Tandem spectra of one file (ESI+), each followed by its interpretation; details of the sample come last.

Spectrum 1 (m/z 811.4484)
'455.353' '100' C30H47O3+, '456.355' '33', '473.364' '23' C30H49O4+, '437.344' '18', '474.365' '8', '141.019' '6' C6H5O4+, '457.360' '5', '622.023' '5', '438.356' '4', '425.352' '4', '613.373' '3'
Which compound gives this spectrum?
Likely formula C42H66O15 ([M+H]+, ion C42H67O15+). A better scan would help confirm this. Observed at 307 s.

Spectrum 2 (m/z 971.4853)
'469.333' '100' C30H45O4+, '451.322' '42' C30H43O3+, '470.336' '38', '439.358' '28' C30H47O2+, '421.349' '25', '147.064' '22', '129.056' '16' C6H9O3+, '275.165' '15' C17H23O3+, '452.320' '15', '627.353' '14' C36H51O9+, '141.018' '14' C6H5O4+, '163.063' '12', '159.028' '12', '411.286' '11', '189.162' '11', '453.339' '10', '187.150' '9', '201.159' '9', '471.336' '9', '305.083' '7', '177.041' '7' C6H9O6+, '215.177' '7', '381.317' '6' C27H41O+, '615.377' '6' C32H55O11+, '423.328' '6', '329.206' '6', '161.134' '5', '149.130' '5'
Annotation?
Tentatively CC1OC(OC2C(OC3C(OC4CCC5(C)C(CCC6(C)C5CC=C5C7CC(C)(C(=O)O)CC(=O)C7(C)CCC56C)C4(C)CO)OC(C(=O)O)C(O)C3O)OC(CO)C(O)C2O)C(O)C(O)C1O or a related isomer (C48H74O20, [M+H]+). Class: Prenol lipids. Observed at 328 s.

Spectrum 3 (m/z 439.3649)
'439.365' '100' C24H47N4O3+ precursor, '158.094' '31', '175.122' '24', '380.318' '17', '116.071' '16' C5H10NO2+, '422.338' '11' C24H44N3O3+, '149.024' '10' C8H5O3+, '381.321' '8', '70.066' '4' C4H8N+, '95.086' '4' C7H11+, '247.240' '3', '117.071' '3', '115.086' '3' C5H11N2O+, '112.088' '3' C5H10N3+
What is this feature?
A weak lead: FA 18:1 amide of arginine, C24H46N4O3, [M+H]+. Observed at 422 s.

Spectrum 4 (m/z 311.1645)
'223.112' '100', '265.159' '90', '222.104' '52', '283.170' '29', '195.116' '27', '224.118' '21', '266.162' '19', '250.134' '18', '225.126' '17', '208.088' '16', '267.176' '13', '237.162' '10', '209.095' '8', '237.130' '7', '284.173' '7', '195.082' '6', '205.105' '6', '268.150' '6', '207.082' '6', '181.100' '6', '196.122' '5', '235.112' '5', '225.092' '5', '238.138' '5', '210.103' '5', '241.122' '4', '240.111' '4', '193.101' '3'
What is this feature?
Tentative formulas, best first: C20H23O3+, score 0.92. If C20H23O3+: fragment formulas: 283.170 C19H23O2+, 267.176 C19H23O+, 265.159 C19H21O+, 241.122 C16H17O2+, 235.112 C17H15O+, 225.092 C15H13O2+, 223.112 C16H15O+. Losses from the precursor: CO to 283.170, CO2 to 267.176, CH2O2 to 265.159. Observed at 423 s.

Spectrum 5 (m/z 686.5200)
'262.254' '100' C18H32N+, '488.446' '21' C32H58NO2+, '506.458' '19' C32H60NO3+, '263.257' '17', '280.265' '13', '250.255' '10', '234.224' '9', '507.460' '9', '476.445' '8', '668.513' '8' C38H70NO8+, '489.451' '7', '490.465' '7' C32H60NO2+, '244.229' '6', '245.229' '6', '669.508' '4', '491.466' '3', '281.267' '3'
What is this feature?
A weak lead: HexCer 32:2;O3, C38H71NO9, [M+H]+. Observed at 566 s.

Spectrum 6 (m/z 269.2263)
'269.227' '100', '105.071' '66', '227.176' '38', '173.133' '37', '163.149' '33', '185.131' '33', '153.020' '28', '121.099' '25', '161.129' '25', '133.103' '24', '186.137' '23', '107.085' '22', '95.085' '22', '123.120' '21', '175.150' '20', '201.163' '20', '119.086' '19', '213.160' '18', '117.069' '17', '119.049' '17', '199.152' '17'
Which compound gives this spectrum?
The ion is C20H29+. Observed at 297 s.

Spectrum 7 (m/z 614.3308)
'337.274' '100' C21H37O3+, '338.278' '21', '155.011' '10' C3H8O5P+, '283.019' '7', '335.075' '7' C9H20O11P+, '261.037' '5' C6H14O9P+, '439.221' '4', '263.236' '4', '317.063' '4', '339.276' '3', '109.100' '3'
Which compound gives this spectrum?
Best ion formula, uncertain: C27H53NO12P+. This ion alone may not settle the call. Observed at 396 s.

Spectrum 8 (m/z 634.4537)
'133.086' '100' C6H13O3+, '247.206' '80' C17H27O+, '291.230' '78', '89.061' '43', '617.427' '38' C33H61O10+, '177.114' '29', '165.094' '24', '634.451' '22' C33H64NO10+ precursor, '121.065' '15' C8H9O+, '292.238' '15', '248.211' '15', '491.370' '14', '491.286' '13' C24H43O10+, '335.265' '13', '147.083' '12', '273.221' '12' C19H29O+, '618.438' '11', '209.114' '10', '211.137' '8', '175.090' '8', '149.096' '8' C10H13O+, '85.103' '6', '221.141' '5', '492.375' '5', '163.113' '5' C11H15O+
Which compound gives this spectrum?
[M+NH4]+ of C33H60O10; best candidate, uncertain: Nonoxynol-9, CCCCCCCCCc1ccc(OCCOCCOCCOCCOCCOCCOCCOCCOCCO)cc1. A better scan would help confirm this. Observed at 457 s.
Possible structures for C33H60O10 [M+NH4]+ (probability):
- Nonoxynol-9, CCCCCCCCCc1ccc(OCCOCCOCCOCCOCCOCCOCCOCCOCCO)cc1 (0.62)
- CCCCCCC(C)(C)c1ccc(OCCOCCOCCOCCOCCOCCOCCOCCOCCO)cc1 (0.07)
- CCC(C)CCC(CC)c1ccc(OCCOCCOCCOCCOCCOCCOCCOCCOCCO)cc1 (0.05)
- CCC(C)CC(C)(CC)c1ccc(OCCOCCOCCOCCOCCOCCOCCOCCOCCO)cc1 (0.03)
- other (0.23)

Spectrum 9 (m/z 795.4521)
'439.358' '100' C30H47O2+, '421.348' '72' C30H45O+, '440.363' '39', '141.018' '33' C6H5O4+, '422.353' '23', '163.059' '16' C6H11O5+, '159.030' '13' C6H7O5+, '597.377' '10', '381.318' '10', '177.165' '9' C13H21+, '245.189' '9', '145.051' '8' C6H9O4+, '441.366' '7', '423.359' '7', '285.218' '7', '189.162' '7', '615.388' '6' C36H55O8+, '149.135' '6', '273.218' '6', '255.211' '6' C19H27+, '205.161' '5', '177.040' '5' C6H9O6+, '175.146' '5', '403.339' '5', '259.208' '4', '382.321' '4', '269.225' '4', '598.377' '4'
What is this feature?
Likely CC1(C)CC(=O)C2(C)CCC3(C)C(=CCC4C5(C)CCC(OC6OC(C(=O)O)C(O)C(O)C6OC6OC(CO)C(O)C(O)C6O)C(C)(CO)C5CCC43C)C2C1 or a close isomer (C42H66O14, [M+H]+). Observed at 344 s.

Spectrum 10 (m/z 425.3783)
'165.090' '100', '231.210' '35' C17H27+, '95.085' '32' C7H11+, '109.101' '30' C8H13+, '135.117' '29' C10H15+, '107.085' '22' C8H11+, '425.377' '22' C30H49O+ precursor, '163.112' '22' C11H15O+, '149.132' '21' C11H17+, '177.089' '21', '121.103' '20', '191.106' '19', '133.102' '18' C10H13+, '205.124' '17', '149.096' '16' C10H13O+, '123.116' '16', '161.133' '15' C12H17+, '191.179' '14' C14H23+, '163.149' '14' C12H19+, '159.117' '13' C12H15+, '205.195' '12' C15H25+, '271.241' '12' C20H31+, '147.116' '12', '175.148' '12' C13H19+, '203.178' '11', '259.241' '11', '232.215' '10', '105.069' '10'
Best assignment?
The ion is C30H49O+. Class: Prenol lipids. Observed at 612 s.

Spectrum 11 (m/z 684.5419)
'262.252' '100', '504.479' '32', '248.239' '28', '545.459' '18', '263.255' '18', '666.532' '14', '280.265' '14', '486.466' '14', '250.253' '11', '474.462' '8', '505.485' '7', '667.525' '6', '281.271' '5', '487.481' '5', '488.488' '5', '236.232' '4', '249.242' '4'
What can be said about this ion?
The ion is C39H74NO8+. Observed at 594 s.

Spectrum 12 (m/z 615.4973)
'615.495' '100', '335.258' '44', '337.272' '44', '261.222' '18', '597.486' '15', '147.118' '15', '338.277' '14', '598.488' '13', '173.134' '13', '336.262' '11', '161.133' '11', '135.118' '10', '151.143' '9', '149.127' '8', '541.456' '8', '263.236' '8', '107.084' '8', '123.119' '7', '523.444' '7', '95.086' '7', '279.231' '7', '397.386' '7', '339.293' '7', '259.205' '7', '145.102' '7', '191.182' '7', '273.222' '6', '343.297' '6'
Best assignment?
Losses from the precursor: H2O to 597.486. Small ions: 161.133 C12H17+, 95.086 C7H11+. Observed at 569 s.

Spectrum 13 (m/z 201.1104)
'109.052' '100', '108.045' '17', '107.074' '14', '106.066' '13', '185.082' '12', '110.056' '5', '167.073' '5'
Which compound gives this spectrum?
Likely formula C13H13NO ([M+H]+, ion C13H14NO+). Class: Benzene and substituted derivatives. The selected precursor is its M+1 isotope peak. Observed at 336 s.

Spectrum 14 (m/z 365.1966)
'149.024' '100' C8H5O3+, '109.101' '25' C8H13+, '167.034' '22' C8H7O4+, '150.027' '14', '239.093' '6', '275.130' '5', '221.080' '5', '110.104' '4', '293.137' '4'
Annotation?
Likely formula C20H28O6 ([M+H]+, ion C20H29O6+). Class: Benzene and substituted derivatives. Observed at 342 s.

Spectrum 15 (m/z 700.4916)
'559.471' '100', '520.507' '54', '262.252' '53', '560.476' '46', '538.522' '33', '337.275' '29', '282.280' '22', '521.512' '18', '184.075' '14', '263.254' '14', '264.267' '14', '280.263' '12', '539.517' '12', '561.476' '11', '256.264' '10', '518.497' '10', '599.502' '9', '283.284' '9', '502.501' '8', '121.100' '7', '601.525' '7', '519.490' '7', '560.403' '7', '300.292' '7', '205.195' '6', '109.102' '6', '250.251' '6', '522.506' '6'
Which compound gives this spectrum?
Best ion formula, uncertain: C38H71NO8P+. Observed at 619 s.

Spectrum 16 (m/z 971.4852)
'469.331' '100' C30H45O4+, '451.321' '58' C30H43O3+, '470.336' '33', '452.325' '16', '147.064' '12', '411.289' '11' C27H39O3+, '141.018' '9' C6H5O4+, '627.352' '9' C36H51O9+, '645.363' '9' C36H53O10+, '471.340' '8', '129.055' '6' C6H9O3+, '453.334' '6', '405.316' '5' C29H41O+, '423.329' '5', '433.312' '5' C30H41O2+, '269.226' '5' C20H29+, '628.354' '5', '159.030' '5' C6H7O5+, '303.192' '5', '275.165' '4', '287.238' '4', '207.139' '3', '412.295' '3', '205.159' '3'
What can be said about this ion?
Tentatively CC1OC(OC2C(OC3C(OC4CCC5(C)C(CCC6(C)C5CC=C5C7CC(C)(C(=O)O)CC(=O)C7(C)CCC56C)C4(C)CO)OC(C(=O)O)C(O)C3O)OC(CO)C(O)C2O)C(O)C(O)C1O or a related isomer (C48H74O20, [M+H]+). Class: Prenol lipids. Observed at 297 s.

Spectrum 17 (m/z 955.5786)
'478.293' '100' C23H45NO7P+, '337.275' '73' C21H37O3+, '479.298' '26', '460.284' '21', '338.277' '15', '520.341' '8', '461.289' '5', '417.239' '4' C23H33N2O5+, '216.063' '4' C5H15NO6P+, '306.278' '4', '480.298' '4', '263.236' '4'
Which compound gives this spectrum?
Best ion formula, uncertain: C46H89N2O14P2+. Class: Glycerophospholipids. Observed at 407 s.

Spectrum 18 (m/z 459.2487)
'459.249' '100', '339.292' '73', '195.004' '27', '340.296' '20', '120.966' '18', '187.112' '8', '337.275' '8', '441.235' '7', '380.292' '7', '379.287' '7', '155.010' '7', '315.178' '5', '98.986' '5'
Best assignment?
The ion is C21H41NaO7P+. Observed at 456 s.

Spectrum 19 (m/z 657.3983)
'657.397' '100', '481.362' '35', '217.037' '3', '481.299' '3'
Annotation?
The ion is C36H58NaO9+. A better scan would help confirm this. Observed at 376 s.

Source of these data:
Source given for the study: food metagenome
Mass spectrometer: maXis
Study design: Global FoodOmics survey of thousands of food and beverage samples, ethanol-extracted and profiled by untargeted LC-MS/MS. It includes a cider fermentation time series of apple juice and skin sampled over fermentation days across orchards and apple varieties.
Material: food
Method: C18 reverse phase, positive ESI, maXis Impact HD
Extract: ethanol-water
Project: GFOP - Food - Plate1-26;28
